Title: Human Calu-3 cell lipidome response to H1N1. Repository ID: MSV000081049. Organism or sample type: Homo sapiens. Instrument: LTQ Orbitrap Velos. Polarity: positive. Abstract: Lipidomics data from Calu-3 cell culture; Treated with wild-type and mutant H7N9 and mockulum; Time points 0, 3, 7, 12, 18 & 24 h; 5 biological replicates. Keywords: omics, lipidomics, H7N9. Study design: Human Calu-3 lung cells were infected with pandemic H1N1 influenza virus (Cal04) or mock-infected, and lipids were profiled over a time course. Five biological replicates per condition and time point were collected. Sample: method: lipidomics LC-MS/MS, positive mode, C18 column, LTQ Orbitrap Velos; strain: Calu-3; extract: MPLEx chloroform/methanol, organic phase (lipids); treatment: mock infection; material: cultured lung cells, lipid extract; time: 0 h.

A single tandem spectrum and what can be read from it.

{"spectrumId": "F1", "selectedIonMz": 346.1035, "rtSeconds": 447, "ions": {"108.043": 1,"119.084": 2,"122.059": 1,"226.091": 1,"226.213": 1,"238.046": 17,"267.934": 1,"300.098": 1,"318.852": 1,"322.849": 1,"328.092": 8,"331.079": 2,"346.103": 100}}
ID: Losses from the precursor: H2O to 328.092. Formula candidates: C16H16N3O6+ (55% of fragment height). If right, neutral C16H15N3O6, [M+H]+. Assuming C16H16N3O6+: fragments: 328.092 C16H14N3O5+, 300.098 C15H14N3O4+, 238.046 C9H8N3O5+. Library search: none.
